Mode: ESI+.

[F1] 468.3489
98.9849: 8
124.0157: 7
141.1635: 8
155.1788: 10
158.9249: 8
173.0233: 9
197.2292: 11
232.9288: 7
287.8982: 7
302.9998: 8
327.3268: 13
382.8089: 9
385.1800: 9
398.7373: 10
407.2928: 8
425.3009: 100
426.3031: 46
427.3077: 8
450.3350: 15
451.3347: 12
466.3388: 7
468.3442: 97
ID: Neutral losses: H2O to 450.3350, C2H8NO4P to 327.3268. Tentatively the lipid LPE O-18:0 (C23H50NO6P, [M+H]+). A better scan would help confirm this. Confidence 0.69. Elutes at 10.3 min.

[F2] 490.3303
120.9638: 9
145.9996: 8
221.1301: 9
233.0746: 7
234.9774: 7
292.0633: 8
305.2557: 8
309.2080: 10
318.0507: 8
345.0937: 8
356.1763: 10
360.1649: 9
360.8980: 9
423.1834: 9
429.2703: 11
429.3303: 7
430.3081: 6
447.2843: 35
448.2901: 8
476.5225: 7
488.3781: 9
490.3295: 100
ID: Neutral losses: C2H4O2 to 430.3081. Composition C23H50NNaO6P+; not identified further. A better scan would help confirm this. Elutes at 10.3 min.

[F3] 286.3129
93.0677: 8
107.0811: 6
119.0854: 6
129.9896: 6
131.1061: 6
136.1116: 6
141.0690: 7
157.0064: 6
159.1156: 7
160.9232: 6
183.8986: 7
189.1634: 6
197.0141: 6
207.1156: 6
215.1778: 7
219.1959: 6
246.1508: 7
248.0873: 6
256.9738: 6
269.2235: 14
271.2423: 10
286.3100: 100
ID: Best ion formula, uncertain: C18H40NO+. A better scan would help confirm this. Elutes at 10.4 min.

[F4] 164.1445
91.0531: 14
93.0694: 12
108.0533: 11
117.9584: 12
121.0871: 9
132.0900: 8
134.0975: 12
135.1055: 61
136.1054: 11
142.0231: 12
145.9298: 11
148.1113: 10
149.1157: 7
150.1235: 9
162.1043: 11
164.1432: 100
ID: Likely formula C11H17N ([M+H]+, ion C11H18N+). Confidence 0.88. Elutes at 10.4 min.
Chance of each structure for C11H17N [M+H]+: 2,6-dipropylpyridine, CCCc1cccc(CCC)n1 (0.13); 3-ethyl-6-ethylidene-4-methylcyclohex-2-en-1-imine, CC=C1CC(C)C(CC)=CC1=N (0.04); other (0.83)

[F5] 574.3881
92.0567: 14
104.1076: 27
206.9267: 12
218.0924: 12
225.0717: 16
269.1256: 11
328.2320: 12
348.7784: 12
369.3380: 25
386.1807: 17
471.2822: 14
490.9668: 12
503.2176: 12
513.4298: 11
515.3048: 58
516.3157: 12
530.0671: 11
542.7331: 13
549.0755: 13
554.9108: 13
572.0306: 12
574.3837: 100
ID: Best ion formula, uncertain: C28H58NNaO7P+. A better scan would help confirm this. Elutes at 10.4 min.

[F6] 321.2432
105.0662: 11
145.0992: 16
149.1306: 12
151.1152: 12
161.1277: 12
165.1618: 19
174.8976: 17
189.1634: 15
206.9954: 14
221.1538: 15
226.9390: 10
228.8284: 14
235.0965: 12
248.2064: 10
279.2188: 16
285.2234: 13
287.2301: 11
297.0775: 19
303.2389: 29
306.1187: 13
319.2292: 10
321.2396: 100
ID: Best ion formula, uncertain: C20H33O3+. A better scan would help confirm this. Elutes at 10.4 min.

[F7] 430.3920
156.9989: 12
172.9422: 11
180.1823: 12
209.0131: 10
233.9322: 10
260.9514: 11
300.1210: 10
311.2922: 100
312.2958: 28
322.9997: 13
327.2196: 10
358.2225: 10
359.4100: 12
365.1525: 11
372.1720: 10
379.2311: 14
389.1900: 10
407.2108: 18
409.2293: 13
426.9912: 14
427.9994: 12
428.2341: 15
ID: Best ion formula, uncertain: C25H52NO4+. Some main peaks are unassigned, so the spectrum may be mixed. Elutes at 10.5 min.

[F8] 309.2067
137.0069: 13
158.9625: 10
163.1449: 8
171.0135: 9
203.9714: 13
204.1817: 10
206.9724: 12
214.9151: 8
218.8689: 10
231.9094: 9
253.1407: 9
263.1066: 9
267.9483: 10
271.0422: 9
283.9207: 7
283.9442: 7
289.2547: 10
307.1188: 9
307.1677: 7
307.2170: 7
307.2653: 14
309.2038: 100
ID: Neutral losses: C4H8 to 253.1407, C6H10O4 to 163.1449. Best ion formula, uncertain: C16H30NaO4+. A better scan would help confirm this. Elutes at 10.6 min.

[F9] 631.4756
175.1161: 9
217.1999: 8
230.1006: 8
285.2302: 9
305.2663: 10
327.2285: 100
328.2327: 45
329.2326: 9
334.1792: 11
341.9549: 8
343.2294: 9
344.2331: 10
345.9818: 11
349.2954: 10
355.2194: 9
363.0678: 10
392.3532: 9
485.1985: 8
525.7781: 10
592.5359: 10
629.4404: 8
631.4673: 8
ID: Best ion formula, uncertain: C40H64NaO4+. A better scan would help confirm this. Confidence 0.70. Elutes at 10.7 min.

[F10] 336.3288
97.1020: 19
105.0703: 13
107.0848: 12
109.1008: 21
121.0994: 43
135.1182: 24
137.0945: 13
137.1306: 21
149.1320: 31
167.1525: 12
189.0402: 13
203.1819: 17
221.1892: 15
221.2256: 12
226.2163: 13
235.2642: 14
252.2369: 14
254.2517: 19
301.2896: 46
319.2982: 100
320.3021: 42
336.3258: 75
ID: Neutral losses: NH3 to 319.2982, H2O + NH3 to 301.2896. Best ion formula, uncertain: C22H42NO+. Confidence 0.59. Elutes at 10.8 min.

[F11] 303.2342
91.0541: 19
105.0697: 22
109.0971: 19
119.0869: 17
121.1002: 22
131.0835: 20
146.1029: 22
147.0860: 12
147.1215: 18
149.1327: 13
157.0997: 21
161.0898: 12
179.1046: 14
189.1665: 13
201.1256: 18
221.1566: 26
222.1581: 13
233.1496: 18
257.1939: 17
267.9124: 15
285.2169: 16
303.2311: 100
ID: Composition C20H31O2+; not identified further. Elutes at 11.1 min.

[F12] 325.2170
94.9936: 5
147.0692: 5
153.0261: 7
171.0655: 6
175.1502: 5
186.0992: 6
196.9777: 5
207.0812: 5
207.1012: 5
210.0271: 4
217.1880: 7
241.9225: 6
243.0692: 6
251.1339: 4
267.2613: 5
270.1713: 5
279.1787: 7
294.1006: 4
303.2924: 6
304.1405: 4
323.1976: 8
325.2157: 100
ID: Composition C20H30NaO2+; not identified further. This ion alone may not settle the call. Elutes at 11.2 min.

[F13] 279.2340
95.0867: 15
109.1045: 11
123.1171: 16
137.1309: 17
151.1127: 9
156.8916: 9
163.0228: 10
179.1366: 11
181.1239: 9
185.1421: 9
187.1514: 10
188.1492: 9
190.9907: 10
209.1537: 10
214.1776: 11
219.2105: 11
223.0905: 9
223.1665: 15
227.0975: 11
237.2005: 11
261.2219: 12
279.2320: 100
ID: Neutral losses: H2O to 261.2219, C2H4O2 to 219.2105. Best ion formula, uncertain: C18H31O2+. Elutes at 11.2 min.

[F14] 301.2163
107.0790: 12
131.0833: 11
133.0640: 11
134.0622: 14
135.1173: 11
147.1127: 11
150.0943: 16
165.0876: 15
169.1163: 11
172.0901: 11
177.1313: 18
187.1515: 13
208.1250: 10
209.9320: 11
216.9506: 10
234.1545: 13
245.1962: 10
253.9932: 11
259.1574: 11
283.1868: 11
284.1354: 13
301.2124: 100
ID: Composition C18H30NaO2+; not identified further. This ion alone may not settle the call. Elutes at 11.2 min.

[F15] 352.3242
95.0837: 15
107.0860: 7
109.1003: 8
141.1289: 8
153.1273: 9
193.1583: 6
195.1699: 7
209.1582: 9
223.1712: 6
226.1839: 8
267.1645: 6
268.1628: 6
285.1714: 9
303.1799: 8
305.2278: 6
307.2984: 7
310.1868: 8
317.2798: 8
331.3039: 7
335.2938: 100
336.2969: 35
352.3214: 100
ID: Neutral losses: NH3 to 335.2938. Best ion formula, uncertain: C22H42NO2+. Confidence 0.59. Elutes at 11.2 min.

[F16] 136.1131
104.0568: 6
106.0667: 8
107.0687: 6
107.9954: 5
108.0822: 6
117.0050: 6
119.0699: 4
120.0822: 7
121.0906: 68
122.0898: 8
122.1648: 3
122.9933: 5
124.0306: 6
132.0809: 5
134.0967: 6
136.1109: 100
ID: Composition C9H14N+; not identified further. A better scan would help confirm this. Elutes at 11.3 min.

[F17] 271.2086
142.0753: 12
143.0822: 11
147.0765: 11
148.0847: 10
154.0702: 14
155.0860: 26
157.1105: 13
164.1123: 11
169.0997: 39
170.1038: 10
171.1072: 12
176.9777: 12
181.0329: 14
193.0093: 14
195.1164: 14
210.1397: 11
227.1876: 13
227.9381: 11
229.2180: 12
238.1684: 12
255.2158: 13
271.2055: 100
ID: Composition C19H27O+; not identified further. A better scan would help confirm this. Elutes at 11.3 min.

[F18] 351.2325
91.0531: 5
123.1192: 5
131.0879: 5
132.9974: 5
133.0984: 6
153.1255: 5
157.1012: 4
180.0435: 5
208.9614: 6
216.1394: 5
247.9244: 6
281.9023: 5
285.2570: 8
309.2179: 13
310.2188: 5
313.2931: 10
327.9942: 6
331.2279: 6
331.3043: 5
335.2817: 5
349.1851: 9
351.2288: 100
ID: Neutral losses: C2H2O to 309.2179. Composition C22H32NaO2+; not identified further. This ion alone may not settle the call. Elutes at 11.6 min.

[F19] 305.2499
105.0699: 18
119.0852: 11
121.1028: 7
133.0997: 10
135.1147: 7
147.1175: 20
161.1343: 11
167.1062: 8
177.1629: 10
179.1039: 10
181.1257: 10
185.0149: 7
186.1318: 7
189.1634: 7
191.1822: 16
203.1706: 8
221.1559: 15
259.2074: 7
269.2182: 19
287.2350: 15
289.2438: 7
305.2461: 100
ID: Neutral losses: H2O to 287.2350, C2H6O to 259.2074. Composition C20H33O2+; not identified further. Elutes at 11.8 min.

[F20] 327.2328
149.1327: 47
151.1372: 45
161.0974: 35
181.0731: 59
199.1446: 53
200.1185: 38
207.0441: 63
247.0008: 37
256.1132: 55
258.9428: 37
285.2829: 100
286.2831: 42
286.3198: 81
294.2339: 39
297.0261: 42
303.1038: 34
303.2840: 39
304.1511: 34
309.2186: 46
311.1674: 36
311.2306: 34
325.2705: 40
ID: Neutral losses: H2O to 309.2186. Composition C20H32NaO2+; not identified further. This ion alone may not settle the call. Elutes at 11.8 min.

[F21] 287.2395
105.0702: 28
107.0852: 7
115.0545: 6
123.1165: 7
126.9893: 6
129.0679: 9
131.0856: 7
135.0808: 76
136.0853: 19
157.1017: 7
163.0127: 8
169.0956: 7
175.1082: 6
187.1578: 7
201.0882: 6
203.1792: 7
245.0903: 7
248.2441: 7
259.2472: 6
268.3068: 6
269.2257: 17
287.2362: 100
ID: Neutral losses: H2O to 269.2257. Best ion formula, uncertain: C20H31O+. Confidence 0.83. Elutes at 11.8 min.

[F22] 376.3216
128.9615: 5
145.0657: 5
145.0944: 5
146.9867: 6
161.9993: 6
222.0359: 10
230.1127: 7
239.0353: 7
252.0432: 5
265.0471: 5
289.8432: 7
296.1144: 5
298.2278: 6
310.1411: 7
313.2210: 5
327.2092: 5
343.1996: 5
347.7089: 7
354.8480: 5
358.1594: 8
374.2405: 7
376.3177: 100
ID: Best ion formula, uncertain: C24H42NO2+. A better scan would help confirm this. Elutes at 11.8 min.

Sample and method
Sample origin: Veillonella sp. 6127
Acquired on: maXis
This injection: material: biofilm extract
Dataset: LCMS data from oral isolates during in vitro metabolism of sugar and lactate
